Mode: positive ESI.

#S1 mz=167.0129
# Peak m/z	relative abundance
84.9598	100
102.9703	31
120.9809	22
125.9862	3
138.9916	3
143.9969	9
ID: Likely inorganic or metal-containing ion. Estimated probability 0.80. It comes off at 3.0 min.

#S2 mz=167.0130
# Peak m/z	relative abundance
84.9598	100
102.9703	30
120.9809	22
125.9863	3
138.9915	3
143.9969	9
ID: Likely inorganic or metal-containing ion. Estimated probability 0.80. It comes off at 4.1 min.

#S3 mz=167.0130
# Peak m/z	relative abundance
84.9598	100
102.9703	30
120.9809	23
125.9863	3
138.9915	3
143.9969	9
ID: Likely inorganic or metal-containing ion. Estimated probability 0.80. It comes off at 4.6 min.

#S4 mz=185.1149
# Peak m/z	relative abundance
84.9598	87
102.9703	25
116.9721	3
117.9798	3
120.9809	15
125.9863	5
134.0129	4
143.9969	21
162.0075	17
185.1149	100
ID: Likely inorganic or metal-containing ion. This scan alone may not settle the call. Estimated probability 0.78. It comes off at 4.8 min.

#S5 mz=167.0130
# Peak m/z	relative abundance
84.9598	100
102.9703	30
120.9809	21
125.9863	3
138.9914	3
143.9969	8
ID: Likely inorganic or metal-containing ion. Estimated probability 0.80. It comes off at 5.4 min.

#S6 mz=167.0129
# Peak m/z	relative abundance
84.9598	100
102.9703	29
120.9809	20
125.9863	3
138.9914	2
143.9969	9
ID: Likely inorganic or metal-containing ion. Estimated probability 0.80. It comes off at 5.8 min.

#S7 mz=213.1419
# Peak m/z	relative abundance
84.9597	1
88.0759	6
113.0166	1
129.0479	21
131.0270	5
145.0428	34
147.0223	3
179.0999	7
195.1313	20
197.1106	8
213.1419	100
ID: Mass differences fit H2O to 195.1313. No formula scored well. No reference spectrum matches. It comes off at 5.8 min.

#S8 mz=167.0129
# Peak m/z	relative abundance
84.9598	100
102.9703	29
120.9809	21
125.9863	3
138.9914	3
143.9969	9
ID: Likely inorganic or metal-containing ion. Estimated probability 0.80. It comes off at 6.4 min.

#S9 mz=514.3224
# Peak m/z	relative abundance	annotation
89.0598	7	C4H9O2+
97.1012	4
125.0961	4	C8H13O+
133.0859	5	C6H13O3+
215.1281	100	C11H19O4+
259.1539	12	C13H23O5+
303.1798	11
347.2076	4
391.2348	2
479.2858	8	C23H43O10+
ID: Likely formula C23H44O11 ([M+NH4]+, ion C23H48NO11+). Estimated probability 0.88. It comes off at 6.5 min.
Structure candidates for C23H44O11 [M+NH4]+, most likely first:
  O=C(O)CCCCCCCC(=O)OCCOCCOCCOCCOCCOCCOCCO (in silico): 0.15
  O=C(CCCCCCCC(=O)OCCOCCOCCOCCO)OCCOCCOCCO (in silico): 0.07
  none of these: 0.78

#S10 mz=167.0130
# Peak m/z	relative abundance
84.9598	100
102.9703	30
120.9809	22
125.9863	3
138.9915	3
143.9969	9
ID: Likely inorganic or metal-containing ion. Estimated probability 0.80. It comes off at 6.8 min.

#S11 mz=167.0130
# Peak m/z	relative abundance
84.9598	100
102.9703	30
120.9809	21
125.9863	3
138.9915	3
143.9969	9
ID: Likely inorganic or metal-containing ion. Estimated probability 0.80. It comes off at 8.1 min.

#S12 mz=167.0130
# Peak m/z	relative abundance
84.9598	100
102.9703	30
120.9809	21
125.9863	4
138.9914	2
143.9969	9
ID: Likely inorganic or metal-containing ion. Estimated probability 0.80. It comes off at 8.5 min.

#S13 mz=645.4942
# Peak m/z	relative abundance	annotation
81.0701	92	C6H9+
93.0700	51	C7H9+
95.0856	100	C7H11+
105.0700	53	C8H9+
107.0856	39	C8H11+
109.1013	64	C8H13+
119.0857	38	C9H11+
121.1012	90	C9H13+
123.1169	36	C9H15+
131.0855	35	C10H11+
133.1013	45	C10H13+
135.1169	78	C10H15+
145.1013	41	C11H13+
147.1169	39	C11H15+
149.1326	50	C11H17+
369.3521	41
387.3629	36
519.4190	37
ID: Tentative composition C36H69O9+. Another ion of the same compound would help confirm this. Estimated probability 0.72. It comes off at 8.6 min.

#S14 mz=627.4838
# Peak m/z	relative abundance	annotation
79.0545	36	C6H7+
81.0701	100	C6H9+
93.0700	49	C7H9+
95.0856	96	C7H11+
105.0699	52	C8H9+
107.0856	45	C8H11+
109.1013	70	C8H13+
119.0856	40	C9H11+
121.1012	93	C9H13+
123.1170	37	C9H15+
131.0857	36	C10H11+
133.1013	47	C10H13+
135.1169	84	C10H15+
145.1013	49	C11H13+
147.1168	42	C11H15+
149.1328	42	C11H17+
369.3520	34
519.4193	48
ID: Likely formula C36H66O8 ([M+H]+, ion C36H67O8+). Estimated probability 0.84. It comes off at 8.6 min.

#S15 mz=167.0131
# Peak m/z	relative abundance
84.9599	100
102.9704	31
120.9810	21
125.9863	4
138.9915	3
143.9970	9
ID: Likely inorganic or metal-containing ion. Estimated probability 0.80. It comes off at 8.9 min.

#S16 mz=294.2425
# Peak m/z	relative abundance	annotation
79.0545	50	C6H7+
80.0499	11	C5H6N+
81.0702	25	C6H9+
82.0655	11	C5H8N+
86.0601	18	C4H8NO+
91.0544	32	C7H7+
93.0700	100	C7H9+
95.0857	25	C7H11+
105.0701	12	C8H9+
107.0857	39	C8H11+
119.0856	30	C9H11+
121.1013	25	C9H13+
131.0858	13	C10H11+
133.1013	20	C10H13+
135.1171	12	C10H15+
163.1485	24	C12H19+
276.2322	71	C18H30NO+
294.2429	15	precursor
ID: A weak lead: SPB 18:4;O2, C18H31NO2, [M+H]+. Estimated probability 0.70. It comes off at 9.2 min.

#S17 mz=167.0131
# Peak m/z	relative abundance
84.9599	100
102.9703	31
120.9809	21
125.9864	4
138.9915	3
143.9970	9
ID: Likely inorganic or metal-containing ion. Estimated probability 0.80. It comes off at 9.4 min.

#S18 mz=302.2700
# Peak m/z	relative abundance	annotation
81.0704	5	C6H9+
82.9457	5
83.0858	4	C6H11+
86.0600	9	C4H8NO+
93.9280	4
95.0859	8	C7H11+
130.0863	7	C6H12NO2+
236.2373	6	C16H30N+
237.2216	6	C16H29O+
242.2490	5	C15H32NO+
254.2485	42	C16H32NO+
266.2488	25	C17H32NO+
272.2578	17	C16H34NO2+
284.2573	30
291.9078	4
302.2689	100	precursor
ID: Tentative composition C17H36NO3+. Estimated probability 0.75. It comes off at 9.4 min.

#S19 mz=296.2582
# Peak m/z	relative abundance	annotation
79.0545	17	C6H7+
80.0497	14	C5H6N+
81.0701	30	C6H9+
82.0653	17	C5H8N+
86.0602	20	C4H8NO+
93.0700	15	C7H9+
94.0652	8	C6H8N+
95.0856	25	C7H11+
107.0856	17	C8H11+
109.1013	17	C8H13+
112.0758	9	C6H10NO+
121.1013	24	C9H13+
123.1169	11	C9H15+
131.0856	8	C10H11+
135.1169	9	C10H15+
248.2376	11	C17H30N+
260.2373	10	C18H30N+
278.2477	100	C18H32NO+
ID: A weak lead: SPB 18:3;O2, C18H33NO2, [M+H]+. Estimated probability 0.63. It comes off at 9.5 min.

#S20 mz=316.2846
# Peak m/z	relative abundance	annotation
81.0702	5	C6H9+
84.0806	4	C5H10N+
85.1014	4	C6H13+
86.0602	6	C4H8NO+
88.0396	5	C3H6NO2+
88.0757	6	C4H10NO+
95.0853	5	C7H11+
106.0498	12	C3H8NO3+
116.0708	5	C5H10NO2+
130.0863	5	C6H12NO2+
134.0814	6	C5H12NO3+
252.2678	7
268.2642	23	C17H34NO+
280.2614	11
286.2754	7
298.2731	15
305.7137	3
316.2852	100	precursor
ID: [M+H]+ of C18H37NO3; a weak lead is CCCCCCCCCCCCCCCNC(CO)C(=O)O or something close to it. Estimated probability 0.62. It comes off at 9.7 min.
Structure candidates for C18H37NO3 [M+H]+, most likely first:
  CCCCCCCCCCCCCCCNC(CO)C(=O)O: 0.62
  CCCCCCCCCCCCCCNC(C(=O)O)C(C)O: 0.09
  none of these: 0.29

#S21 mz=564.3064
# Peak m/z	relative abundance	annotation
86.0965	13	C5H12N+
104.1070	100	C5H14NO+
146.9819	15	C2H5NaO4P+
381.2410	3
505.2327	59	C25H39NaO7P+
564.3063	10	precursor
ID: A weak lead: LPC 20:5, C28H48NO7P, [M+Na]+. This scan alone may not settle the call. Estimated probability 0.50. It comes off at 9.8 min.

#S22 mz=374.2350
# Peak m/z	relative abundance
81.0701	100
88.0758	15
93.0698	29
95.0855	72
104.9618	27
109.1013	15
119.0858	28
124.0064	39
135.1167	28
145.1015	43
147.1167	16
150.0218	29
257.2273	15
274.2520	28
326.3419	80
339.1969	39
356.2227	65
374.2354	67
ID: Mass differences fit H2O + NH3 to 339.1969. Small ions: 147.1167 C11H15+, 145.1015 C11H13+, 135.1167 C10H15+, 119.0858 C9H11+, 109.1013 C8H13+, 95.0855 C7H11+, 93.0698 C7H9+, 88.0758 C4H10NO+, 81.0701 C6H9+. No formula scored well. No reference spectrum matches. It comes off at 9.8 min.

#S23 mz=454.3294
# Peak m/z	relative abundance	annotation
86.0965	11	C5H12N+
104.1070	100	C5H14NO+
124.9999	6	C2H6O4P+
184.0735	12	C5H15NO4P+
454.3295	18	precursor
ID: Likely the lipid LPC O-14:0 (C22H48NO6P, [M+H]+). Estimated probability 0.80. It comes off at 9.8 min.

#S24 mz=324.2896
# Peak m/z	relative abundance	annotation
81.0701	26	C6H9+
83.0857	9	C6H11+
86.0601	21	C4H8NO+
93.0700	13	C7H9+
95.0856	100	C7H11+
105.0699	12	C8H9+
107.0855	17	C8H11+
109.1012	28	C8H13+
119.0856	11	C9H11+
121.1012	13	C9H13+
131.0855	11	C10H11+
133.1014	10	C10H13+
135.1169	10	C10H15+
145.1012	21	C11H13+
147.1172	10	C11H15+
159.1169	10	C12H15+
193.1952	20	C14H25+
306.2787	28	C20H36NO+
ID: A weak lead: SPB 20:3;O2, C20H37NO2, [M+H]+. Estimated probability 0.54. It comes off at 9.8 min.

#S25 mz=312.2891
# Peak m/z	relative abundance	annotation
79.0545	10	C6H7+
81.0700	18	C6H9+
83.0857	14	C6H11+
86.0602	84	C4H8NO+
91.0543	9	C7H7+
93.0699	8	C7H9+
95.0856	29	C7H11+
97.1013	10	C7H13+
105.0699	11	C8H9+
107.0856	8	C8H11+
109.1012	15	C8H13+
119.0857	8	C9H11+
133.1012	12	C10H13+
147.1167	11	C11H15+
259.2419	8	C19H31+
264.2687	17	C18H34N+
276.2686	12	C19H34N+
294.2787	100	C19H36NO+
ID: A weak lead: SPB 19:2;O2, C19H37NO2, [M+H]+. Estimated probability 0.86. It comes off at 9.9 min.

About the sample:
Source given for the study: environmental samples
MS platform: Q Exactive
Method: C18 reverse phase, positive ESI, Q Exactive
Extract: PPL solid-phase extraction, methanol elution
Material: seawater dissolved organic matter
Project: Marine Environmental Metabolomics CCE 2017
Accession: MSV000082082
